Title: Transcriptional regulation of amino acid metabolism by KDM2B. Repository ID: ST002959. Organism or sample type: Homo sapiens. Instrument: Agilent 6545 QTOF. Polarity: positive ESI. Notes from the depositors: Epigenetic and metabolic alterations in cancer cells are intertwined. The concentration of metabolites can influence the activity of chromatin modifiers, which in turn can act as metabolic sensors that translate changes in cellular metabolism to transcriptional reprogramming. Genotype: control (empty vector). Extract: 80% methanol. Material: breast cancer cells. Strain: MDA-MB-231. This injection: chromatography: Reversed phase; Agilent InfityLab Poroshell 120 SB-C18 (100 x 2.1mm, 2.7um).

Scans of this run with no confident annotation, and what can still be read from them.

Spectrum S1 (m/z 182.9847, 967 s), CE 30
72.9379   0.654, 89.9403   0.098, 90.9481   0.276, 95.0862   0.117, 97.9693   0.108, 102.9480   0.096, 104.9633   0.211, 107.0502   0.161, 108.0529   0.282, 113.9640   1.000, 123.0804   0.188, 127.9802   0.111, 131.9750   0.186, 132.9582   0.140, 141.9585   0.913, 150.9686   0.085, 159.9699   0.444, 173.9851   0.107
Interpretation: Reads as inorganic or metal-containing ion.

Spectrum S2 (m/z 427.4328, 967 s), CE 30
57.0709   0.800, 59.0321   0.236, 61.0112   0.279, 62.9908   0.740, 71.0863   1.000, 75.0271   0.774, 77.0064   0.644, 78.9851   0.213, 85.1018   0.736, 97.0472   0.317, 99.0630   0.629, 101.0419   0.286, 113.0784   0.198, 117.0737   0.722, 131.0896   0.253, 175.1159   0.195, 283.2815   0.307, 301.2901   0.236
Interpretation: Small ions: 85.1018 C6H13+, 71.0863 C5H11+.

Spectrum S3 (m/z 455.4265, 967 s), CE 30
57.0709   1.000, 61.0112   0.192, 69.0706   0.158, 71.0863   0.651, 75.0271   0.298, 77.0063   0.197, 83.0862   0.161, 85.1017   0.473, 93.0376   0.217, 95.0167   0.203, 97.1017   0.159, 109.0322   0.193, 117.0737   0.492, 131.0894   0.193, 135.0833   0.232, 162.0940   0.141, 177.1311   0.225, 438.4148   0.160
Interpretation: Small ions: 85.1017 C6H13+, 83.0862 C6H11+, 71.0863 C5H11+.

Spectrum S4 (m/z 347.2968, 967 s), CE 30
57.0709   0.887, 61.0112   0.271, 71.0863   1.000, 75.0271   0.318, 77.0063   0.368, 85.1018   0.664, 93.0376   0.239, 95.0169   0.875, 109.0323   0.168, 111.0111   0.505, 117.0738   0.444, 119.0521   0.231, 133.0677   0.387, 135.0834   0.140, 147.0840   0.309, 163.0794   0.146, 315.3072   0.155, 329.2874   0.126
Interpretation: Losses from the precursor: H2O to 329.2874. Small ions: 85.1018 C6H13+, 71.0863 C5H11+.

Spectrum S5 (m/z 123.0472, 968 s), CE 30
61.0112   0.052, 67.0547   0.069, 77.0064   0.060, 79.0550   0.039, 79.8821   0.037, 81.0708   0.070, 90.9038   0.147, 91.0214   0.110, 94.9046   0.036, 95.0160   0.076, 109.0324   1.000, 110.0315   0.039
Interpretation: Losses from the precursor: CH4O to 91.0214. Best ion formula, uncertain: C4H11O2S+. This spectrum alone may not be enough to confirm it.
Ranked candidates for C4H10O2S [M+H]+: 12% 1-ethylsulfonylethane, CCS(=O)(=O)CC; 88% not listed

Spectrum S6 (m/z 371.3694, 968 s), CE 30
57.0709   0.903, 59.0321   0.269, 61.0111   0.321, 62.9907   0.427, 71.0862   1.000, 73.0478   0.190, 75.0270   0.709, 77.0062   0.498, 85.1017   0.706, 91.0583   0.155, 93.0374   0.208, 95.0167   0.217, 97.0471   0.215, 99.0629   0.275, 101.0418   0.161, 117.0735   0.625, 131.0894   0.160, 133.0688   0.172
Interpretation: Small ions: 85.1017 C6H13+, 71.0862 C5H11+.

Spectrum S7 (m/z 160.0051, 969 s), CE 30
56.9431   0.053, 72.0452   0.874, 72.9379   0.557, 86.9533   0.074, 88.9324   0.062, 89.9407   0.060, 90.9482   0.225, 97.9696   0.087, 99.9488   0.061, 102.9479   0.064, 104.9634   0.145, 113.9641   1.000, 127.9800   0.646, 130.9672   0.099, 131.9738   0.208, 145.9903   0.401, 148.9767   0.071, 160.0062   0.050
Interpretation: Reads as inorganic or metal-containing ion.

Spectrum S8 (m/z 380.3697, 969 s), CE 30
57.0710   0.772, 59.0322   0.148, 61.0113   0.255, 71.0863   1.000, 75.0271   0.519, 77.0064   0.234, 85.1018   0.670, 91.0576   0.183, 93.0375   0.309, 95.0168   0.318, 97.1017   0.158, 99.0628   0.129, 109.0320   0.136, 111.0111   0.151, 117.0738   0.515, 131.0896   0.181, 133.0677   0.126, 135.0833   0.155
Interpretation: Small ions: 97.1017 C7H13+, 85.1018 C6H13+, 71.0863 C5H11+.

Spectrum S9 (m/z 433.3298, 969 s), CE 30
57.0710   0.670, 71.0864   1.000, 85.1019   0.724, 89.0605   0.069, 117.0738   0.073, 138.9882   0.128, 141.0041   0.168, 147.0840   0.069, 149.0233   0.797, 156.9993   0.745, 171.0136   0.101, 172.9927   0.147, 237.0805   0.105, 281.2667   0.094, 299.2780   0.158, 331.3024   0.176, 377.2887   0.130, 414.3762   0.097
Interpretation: Best ion formula, uncertain: C27H45O4+. Class: Benzene and substituted derivatives.

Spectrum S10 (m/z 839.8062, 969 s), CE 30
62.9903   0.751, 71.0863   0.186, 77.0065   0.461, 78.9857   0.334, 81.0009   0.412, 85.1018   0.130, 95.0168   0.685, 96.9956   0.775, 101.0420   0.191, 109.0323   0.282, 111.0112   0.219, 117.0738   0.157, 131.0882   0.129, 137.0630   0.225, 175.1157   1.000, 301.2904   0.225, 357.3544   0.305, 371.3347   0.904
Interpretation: Small ions: 85.1018 C6H13+, 71.0863 C5H11+.

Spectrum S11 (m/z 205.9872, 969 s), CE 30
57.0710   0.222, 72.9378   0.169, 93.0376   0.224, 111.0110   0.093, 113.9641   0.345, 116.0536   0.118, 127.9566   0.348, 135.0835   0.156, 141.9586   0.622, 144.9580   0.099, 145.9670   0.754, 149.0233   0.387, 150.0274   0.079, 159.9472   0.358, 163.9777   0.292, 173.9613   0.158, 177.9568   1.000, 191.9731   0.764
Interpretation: Reads as inorganic or metal-containing ion.

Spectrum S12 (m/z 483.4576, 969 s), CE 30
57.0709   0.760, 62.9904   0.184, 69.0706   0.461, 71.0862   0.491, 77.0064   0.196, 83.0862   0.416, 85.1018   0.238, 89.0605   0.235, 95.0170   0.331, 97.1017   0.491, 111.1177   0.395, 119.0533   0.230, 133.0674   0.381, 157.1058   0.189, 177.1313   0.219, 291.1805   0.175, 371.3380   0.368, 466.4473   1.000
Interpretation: Small ions: 97.1017 C7H13+, 71.0862 C5H11+, 69.0706 C5H9+.

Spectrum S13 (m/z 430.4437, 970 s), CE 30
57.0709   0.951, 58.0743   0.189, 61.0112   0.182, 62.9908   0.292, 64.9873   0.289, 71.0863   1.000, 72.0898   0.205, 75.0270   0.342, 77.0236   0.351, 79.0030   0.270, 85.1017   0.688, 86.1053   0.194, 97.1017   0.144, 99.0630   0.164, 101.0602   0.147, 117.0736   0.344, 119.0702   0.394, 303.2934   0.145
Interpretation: Small ions: 119.0702 C5H11O3+, 85.1017 C6H13+, 71.0863 C5H11+.

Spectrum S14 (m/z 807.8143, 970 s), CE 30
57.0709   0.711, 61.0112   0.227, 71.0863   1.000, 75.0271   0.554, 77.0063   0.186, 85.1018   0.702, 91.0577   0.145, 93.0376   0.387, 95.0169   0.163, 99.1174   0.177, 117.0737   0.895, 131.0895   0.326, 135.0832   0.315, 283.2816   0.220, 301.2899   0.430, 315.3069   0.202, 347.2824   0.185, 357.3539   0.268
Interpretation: Small ions: 99.1174 C7H15+, 85.1018 C6H13+, 71.0863 C5H11+.

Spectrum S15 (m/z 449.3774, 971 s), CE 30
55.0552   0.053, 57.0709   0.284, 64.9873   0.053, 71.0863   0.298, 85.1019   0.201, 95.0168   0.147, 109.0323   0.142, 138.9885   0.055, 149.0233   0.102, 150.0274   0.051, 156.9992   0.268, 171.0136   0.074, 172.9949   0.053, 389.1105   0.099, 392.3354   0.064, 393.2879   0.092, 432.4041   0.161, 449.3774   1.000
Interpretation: Small ions: 85.1019 C6H13+, 71.0863 C5H11+.

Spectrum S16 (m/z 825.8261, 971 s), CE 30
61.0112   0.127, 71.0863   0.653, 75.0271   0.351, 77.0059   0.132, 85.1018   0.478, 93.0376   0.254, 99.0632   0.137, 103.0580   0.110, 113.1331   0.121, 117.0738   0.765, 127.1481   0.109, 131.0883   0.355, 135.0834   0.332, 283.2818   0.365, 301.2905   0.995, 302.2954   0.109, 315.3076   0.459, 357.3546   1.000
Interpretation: Small ions: 113.1331 C8H17+, 85.1018 C6H13+, 71.0863 C5H11+.

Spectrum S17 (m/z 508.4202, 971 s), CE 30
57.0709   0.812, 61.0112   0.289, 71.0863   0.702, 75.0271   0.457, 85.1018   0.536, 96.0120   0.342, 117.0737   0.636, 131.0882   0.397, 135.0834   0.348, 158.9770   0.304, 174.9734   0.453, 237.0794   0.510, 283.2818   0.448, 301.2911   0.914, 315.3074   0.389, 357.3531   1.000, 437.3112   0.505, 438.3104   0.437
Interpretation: Small ions: 85.1018 C6H13+, 71.0863 C5H11+.

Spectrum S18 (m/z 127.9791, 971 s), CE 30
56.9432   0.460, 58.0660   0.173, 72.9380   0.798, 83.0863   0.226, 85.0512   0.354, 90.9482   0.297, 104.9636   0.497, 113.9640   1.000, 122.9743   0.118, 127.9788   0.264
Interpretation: Reads as inorganic or metal-containing ion.

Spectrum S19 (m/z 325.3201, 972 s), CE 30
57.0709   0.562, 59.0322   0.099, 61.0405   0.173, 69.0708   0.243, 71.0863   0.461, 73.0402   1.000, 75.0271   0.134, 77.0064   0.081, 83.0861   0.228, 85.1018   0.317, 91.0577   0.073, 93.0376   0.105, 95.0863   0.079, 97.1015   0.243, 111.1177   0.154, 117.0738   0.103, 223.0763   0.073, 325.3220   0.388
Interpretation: Small ions: 85.1018 C6H13+, 73.0402 C2H5N2O+, 71.0863 C5H11+.

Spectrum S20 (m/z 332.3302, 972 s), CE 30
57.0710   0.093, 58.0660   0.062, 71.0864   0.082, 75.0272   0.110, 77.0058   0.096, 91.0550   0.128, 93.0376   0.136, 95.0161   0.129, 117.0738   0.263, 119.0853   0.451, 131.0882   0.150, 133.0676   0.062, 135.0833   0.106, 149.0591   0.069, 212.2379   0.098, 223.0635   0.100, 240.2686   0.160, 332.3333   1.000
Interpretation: C23H42N+; most likely C23H42N as [M]+. No structure assigned.

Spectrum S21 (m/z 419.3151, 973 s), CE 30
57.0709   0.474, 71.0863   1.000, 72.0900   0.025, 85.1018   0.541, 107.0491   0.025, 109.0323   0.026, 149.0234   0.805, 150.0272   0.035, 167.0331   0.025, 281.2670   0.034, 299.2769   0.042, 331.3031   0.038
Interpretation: Small ions: 85.1018 C6H13+, 71.0863 C5H11+. Ranked ion formulas (unconfirmed): C26H43O4+, score 0.91. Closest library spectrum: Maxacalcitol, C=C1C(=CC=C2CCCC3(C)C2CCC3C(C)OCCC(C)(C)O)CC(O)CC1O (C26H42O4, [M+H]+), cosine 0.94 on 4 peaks; too weak to name it.

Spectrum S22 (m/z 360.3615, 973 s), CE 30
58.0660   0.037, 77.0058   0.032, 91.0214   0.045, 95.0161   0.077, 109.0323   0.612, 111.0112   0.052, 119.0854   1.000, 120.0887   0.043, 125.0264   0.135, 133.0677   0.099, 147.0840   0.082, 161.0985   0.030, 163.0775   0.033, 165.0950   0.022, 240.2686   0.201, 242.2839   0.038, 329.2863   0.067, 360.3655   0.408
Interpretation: Tentatively (4-ethylphenyl)methyl-dimethyl-tetradecylazanium, CCCCCCCCCCCCCC[N+](C)(C)Cc1ccc(CC)cc1 or a related isomer (C25H46N, [M]+).
Ranked candidates for C25H46N [M]+: 32% (4-ethylphenyl)methyl-dimethyl-tetradecylazanium, CCCCCCCCCCCCCC[N+](C)(C)Cc1ccc(CC)cc1; 68% not listed

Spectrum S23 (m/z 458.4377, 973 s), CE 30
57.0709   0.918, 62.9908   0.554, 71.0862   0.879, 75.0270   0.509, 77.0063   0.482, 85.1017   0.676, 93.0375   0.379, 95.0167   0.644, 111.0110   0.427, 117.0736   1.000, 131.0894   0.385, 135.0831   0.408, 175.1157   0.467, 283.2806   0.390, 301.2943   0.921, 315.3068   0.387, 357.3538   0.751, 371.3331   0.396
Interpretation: Small ions: 85.1017 C6H13+, 71.0862 C5H11+.

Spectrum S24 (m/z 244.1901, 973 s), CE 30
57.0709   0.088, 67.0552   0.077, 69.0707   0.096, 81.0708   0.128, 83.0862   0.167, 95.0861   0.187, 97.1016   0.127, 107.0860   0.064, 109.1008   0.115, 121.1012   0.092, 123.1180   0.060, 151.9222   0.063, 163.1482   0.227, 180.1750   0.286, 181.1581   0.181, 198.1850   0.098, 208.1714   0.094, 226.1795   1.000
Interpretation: Losses from the precursor: CH2O2 + H2O to 180.1750. C13H26NO3+; most likely C13H25NO3 as [M+H]+. No structure assigned. Class: Fatty Acyls.
Ranked candidates for C13H25NO3 [M+H]+: 21% 13-amino-13-oxotridecanoic acid, NC(=O)CCCCCCCCCCCC(=O)O (in silico); 79% not listed

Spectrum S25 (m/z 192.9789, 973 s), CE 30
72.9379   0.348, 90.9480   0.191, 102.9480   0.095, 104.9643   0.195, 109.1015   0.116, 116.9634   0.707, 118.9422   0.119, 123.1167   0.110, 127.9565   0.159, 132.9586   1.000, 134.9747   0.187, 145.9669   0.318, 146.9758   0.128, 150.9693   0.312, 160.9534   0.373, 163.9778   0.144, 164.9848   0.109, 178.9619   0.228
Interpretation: Reads as inorganic or metal-containing ion.
